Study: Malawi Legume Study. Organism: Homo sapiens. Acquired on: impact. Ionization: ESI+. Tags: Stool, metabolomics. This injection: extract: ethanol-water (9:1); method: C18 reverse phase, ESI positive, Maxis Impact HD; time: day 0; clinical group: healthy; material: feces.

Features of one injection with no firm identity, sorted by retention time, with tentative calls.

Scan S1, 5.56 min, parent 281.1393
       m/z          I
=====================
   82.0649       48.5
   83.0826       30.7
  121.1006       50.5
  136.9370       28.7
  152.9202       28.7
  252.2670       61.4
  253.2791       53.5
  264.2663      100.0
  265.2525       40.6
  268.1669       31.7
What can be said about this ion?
Tentative composition C15H21O5+. A better scan would help confirm this. Much of the strong signal is not assigned to this ion.

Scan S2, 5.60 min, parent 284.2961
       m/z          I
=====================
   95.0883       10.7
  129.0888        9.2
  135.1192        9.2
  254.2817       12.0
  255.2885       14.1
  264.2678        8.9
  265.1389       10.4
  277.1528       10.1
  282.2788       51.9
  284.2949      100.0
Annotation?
Tentative composition C18H38NO+. A better scan would help confirm this.

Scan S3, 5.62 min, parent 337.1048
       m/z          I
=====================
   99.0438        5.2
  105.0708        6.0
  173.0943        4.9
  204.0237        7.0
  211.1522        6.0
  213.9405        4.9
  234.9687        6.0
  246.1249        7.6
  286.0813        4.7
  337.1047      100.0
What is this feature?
Tentative composition C18H18NaO5+.

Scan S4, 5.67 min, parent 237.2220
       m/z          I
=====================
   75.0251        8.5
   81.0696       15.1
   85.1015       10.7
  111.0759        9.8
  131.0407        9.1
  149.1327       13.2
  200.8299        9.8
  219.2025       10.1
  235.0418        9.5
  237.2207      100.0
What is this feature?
Likely formula C16H28O ([M+H]+, ion C16H29O+).

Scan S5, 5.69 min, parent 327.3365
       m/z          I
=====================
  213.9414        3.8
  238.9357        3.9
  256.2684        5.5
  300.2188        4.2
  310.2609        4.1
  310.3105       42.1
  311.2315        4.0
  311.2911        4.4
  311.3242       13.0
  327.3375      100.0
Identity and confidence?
A weak lead: FA 16:0 amide of putrescine, C20H42N2O, [M+H]+. Confidence 0.56.

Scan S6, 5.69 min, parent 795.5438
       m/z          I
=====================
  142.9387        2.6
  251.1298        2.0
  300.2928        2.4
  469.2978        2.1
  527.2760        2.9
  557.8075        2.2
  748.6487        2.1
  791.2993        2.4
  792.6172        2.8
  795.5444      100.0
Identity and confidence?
Tentative composition C39H80NaO14+. This ion alone may not settle the call.

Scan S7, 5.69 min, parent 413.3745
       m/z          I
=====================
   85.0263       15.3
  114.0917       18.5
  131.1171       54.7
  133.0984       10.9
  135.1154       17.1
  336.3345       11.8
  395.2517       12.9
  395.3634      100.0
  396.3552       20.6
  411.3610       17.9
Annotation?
Losses from the precursor: H2O to 395.3634. Likely formula C24H48N2O3 ([M+H]+, ion C24H49N2O3+). Confidence 0.78.

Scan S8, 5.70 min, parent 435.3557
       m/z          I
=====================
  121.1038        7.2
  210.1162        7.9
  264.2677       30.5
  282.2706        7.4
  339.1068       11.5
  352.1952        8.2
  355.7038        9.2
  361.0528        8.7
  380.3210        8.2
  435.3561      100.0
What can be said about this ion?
Tentative composition C24H48N2NaO3+. This ion alone may not settle the call.

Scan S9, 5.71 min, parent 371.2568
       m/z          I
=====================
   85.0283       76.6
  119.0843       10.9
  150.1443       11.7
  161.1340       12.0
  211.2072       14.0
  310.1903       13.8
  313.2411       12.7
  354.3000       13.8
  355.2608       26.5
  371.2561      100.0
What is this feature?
Tentative composition C24H35O3+. A better scan would help confirm this.

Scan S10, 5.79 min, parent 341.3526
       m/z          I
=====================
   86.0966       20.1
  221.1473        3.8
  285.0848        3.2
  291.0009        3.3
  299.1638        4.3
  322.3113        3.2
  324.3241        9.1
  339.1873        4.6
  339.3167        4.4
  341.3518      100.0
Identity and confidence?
Losses from the precursor: NH3 to 324.3241. Fragments: 324.3241 C21H42NO+, 86.0966 C5H12N+. Tentative composition C21H45N2O+.

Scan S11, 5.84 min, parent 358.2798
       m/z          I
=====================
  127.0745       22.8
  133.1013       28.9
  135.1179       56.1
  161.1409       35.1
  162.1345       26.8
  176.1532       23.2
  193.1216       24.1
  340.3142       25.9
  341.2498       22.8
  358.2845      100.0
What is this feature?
Small ions: 133.1013 C10H13+. No confident formula. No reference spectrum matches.

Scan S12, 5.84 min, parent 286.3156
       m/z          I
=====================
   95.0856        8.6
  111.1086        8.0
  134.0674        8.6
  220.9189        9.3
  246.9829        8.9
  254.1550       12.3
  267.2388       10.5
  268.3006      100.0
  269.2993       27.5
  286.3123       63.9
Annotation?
No confident formula. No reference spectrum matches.

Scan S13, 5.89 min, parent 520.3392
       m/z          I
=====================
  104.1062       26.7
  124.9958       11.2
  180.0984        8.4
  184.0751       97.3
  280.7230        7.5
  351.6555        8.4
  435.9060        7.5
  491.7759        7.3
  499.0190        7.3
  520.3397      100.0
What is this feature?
Likely formula C26H50NO7P ([M+H]+, ion C26H51NO7P+). Likely class: Glycerophospholipids. Confidence 0.87.

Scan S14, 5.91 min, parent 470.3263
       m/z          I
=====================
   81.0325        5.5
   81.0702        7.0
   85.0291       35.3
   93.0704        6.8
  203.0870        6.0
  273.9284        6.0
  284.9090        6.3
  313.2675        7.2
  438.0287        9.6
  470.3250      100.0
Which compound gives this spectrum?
Tentative composition C29H44NO4+. A better scan would help confirm this.

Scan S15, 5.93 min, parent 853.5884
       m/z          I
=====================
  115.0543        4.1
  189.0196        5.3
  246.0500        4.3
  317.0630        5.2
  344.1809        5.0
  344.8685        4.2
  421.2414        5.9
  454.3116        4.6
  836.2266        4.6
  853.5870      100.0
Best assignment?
Tentative composition C42H86NaO15+. This ion alone may not settle the call.

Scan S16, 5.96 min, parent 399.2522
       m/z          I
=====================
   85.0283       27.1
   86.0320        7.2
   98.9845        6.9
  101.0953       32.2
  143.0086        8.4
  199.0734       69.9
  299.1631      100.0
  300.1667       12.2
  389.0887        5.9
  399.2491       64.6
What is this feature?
Composition C18H40O7P+; not identified further. Likely class: Organic phosphoric acids and derivatives. A better scan would help confirm this. Confidence 0.92.

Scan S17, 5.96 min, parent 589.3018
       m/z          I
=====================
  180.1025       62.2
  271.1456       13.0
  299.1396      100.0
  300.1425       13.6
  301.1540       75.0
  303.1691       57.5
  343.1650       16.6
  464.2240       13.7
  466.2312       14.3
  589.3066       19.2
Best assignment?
Likely formula C33H40N4O6 ([M+H]+, ion C33H41N4O6+). Likely class: Tetrapyrroles and derivatives. Confidence 0.91.
Possible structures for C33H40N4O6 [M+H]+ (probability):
  C=CC1=C(C)C(Cc2[nH]c(Cc3[nH]c(CC4NC(=O)C(C)=C4C=C)c(C)c3CCC(=O)O)c(CCC(=O)O)c2C)NC1=O (0.30)
  C=CC1=C(C)C(Cc2[nH]c(Cc3[nH]c(CC4NC(=O)C(C=C)=C4C)c(C)c3CCC(=O)O)c(CCC(=O)O)c2C)NC1=O (in silico) (0.03)
  other (0.67)

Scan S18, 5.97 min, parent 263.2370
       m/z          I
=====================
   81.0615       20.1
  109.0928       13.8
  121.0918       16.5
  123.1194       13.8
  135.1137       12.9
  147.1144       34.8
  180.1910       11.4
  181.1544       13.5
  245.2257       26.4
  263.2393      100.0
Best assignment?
Losses from the precursor: H2O to 245.2257. No confident formula. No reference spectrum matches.

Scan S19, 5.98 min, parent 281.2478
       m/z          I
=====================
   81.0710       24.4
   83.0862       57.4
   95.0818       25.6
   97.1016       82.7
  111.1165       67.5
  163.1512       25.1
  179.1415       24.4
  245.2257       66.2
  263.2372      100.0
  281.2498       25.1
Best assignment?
Losses from the precursor: H2O to 263.2372, 2 H2O to 245.2257. Composition C18H33O2+; not identified further. A better scan would help confirm this. Confidence 0.98.

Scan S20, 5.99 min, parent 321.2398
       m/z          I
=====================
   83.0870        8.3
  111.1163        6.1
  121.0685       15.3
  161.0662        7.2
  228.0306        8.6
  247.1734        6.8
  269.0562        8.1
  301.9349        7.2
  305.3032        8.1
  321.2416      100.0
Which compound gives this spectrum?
Small ions: 111.1163 C8H15+. No confident formula. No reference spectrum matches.

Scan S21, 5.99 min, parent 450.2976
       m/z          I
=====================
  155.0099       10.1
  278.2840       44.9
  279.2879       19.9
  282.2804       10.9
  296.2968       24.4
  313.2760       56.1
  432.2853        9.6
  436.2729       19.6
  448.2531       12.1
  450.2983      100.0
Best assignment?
Losses from the precursor: H2O to 432.2853. Assigned ions: 432.2853 C22H43NO5P+, 278.2840 C19H36N+, 155.0099 C3H8O5P+. Tentative composition C22H45NO6P+.

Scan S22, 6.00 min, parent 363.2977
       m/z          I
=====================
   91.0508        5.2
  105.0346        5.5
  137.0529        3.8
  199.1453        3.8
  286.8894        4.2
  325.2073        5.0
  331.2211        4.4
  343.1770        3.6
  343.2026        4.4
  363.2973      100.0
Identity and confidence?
Composition C20H40N2NaO2+; not identified further. This ion alone may not settle the call.

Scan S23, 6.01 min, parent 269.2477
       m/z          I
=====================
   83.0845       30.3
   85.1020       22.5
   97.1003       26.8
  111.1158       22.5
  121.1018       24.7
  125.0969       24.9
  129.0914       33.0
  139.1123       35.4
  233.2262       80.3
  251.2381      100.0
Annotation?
Losses from the precursor: 2 H2O to 233.2262. Assigned ions: 233.2262 C17H29+, 139.1123 C9H15O+. Composition C17H33O2+; not identified further.

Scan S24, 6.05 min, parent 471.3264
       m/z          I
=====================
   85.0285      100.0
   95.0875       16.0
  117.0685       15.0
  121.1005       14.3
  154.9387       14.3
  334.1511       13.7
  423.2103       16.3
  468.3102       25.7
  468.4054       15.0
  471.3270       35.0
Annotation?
Small ions: 121.1005 C9H13+, 85.0285 C4H5O2+. No confident formula. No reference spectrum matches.

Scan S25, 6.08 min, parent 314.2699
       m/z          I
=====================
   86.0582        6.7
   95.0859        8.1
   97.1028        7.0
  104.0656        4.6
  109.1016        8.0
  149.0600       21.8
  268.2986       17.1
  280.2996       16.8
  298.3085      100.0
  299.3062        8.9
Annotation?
Composition C18H36NO3+; not identified further. A better scan would help confirm this. Much of the strong signal is not assigned to this ion.

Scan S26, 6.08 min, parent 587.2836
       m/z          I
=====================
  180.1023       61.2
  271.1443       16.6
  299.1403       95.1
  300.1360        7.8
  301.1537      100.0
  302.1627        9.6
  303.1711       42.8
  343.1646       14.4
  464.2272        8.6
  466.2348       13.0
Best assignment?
Likely formula C33H38N4O6 ([M+H]+, ion C33H39N4O6+). Likely class: Tetrapyrroles and derivatives. Confidence 0.90.
Possible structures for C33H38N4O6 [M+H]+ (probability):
  C=CC1=C(C)C(=Cc2[nH]c(Cc3[nH]c(CC4NC(=O)C(C)=C4C=C)c(C)c3CCC(=O)O)c(CCC(=O)O)c2C)NC1=O (0.30)
  other (0.70)

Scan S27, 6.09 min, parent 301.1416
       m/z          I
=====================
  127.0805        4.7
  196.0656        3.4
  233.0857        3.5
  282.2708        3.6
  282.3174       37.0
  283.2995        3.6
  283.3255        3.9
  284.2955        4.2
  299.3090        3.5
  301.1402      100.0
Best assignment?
Tentative composition C16H22NaO4+. A better scan would help confirm this.

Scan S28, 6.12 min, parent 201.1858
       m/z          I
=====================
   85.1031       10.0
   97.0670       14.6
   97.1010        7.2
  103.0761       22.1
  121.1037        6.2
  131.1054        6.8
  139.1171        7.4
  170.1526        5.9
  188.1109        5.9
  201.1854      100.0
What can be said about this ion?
Composition C12H25O2+; not identified further. A better scan would help confirm this.

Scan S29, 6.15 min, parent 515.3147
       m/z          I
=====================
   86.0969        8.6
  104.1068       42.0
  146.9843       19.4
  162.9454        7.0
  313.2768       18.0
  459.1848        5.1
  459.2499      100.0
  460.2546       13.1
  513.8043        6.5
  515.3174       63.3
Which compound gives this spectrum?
Losses from the precursor: C4H8 to 459.2499. Small ions: 104.1068 C5H14NO+, 86.0969 C5H12N+. No confident formula. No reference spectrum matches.

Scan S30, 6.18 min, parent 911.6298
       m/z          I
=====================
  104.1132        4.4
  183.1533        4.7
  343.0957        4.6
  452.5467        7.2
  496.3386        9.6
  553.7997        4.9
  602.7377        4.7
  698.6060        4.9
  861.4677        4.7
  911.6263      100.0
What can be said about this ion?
Composition C45H92NaO16+; not identified further. This ion alone may not settle the call.

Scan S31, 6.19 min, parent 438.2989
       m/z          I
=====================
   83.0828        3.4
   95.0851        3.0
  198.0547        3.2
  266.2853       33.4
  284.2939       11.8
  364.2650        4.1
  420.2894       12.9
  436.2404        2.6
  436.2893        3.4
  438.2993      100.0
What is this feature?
Composition C21H45NO6P+; not identified further.

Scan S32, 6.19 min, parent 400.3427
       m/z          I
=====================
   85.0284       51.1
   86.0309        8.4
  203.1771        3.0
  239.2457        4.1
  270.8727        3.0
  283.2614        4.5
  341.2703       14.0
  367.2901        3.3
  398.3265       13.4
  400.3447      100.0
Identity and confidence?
Small ions: 85.0284 C4H5O2+. Ranked ion formulas (unconfirmed): C23H46NO4+ 0.50. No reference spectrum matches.

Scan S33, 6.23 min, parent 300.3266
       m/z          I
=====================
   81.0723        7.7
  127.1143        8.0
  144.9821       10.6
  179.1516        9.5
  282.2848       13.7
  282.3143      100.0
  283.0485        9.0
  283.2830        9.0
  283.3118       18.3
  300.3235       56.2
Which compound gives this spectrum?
Losses from the precursor: H2O to 282.3143. Ranked ion formulas (unconfirmed): C19H42NO+ 0.33. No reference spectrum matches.

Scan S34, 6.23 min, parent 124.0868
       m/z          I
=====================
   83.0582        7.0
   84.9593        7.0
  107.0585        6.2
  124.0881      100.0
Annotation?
Composition C6H10N3+; not identified further.
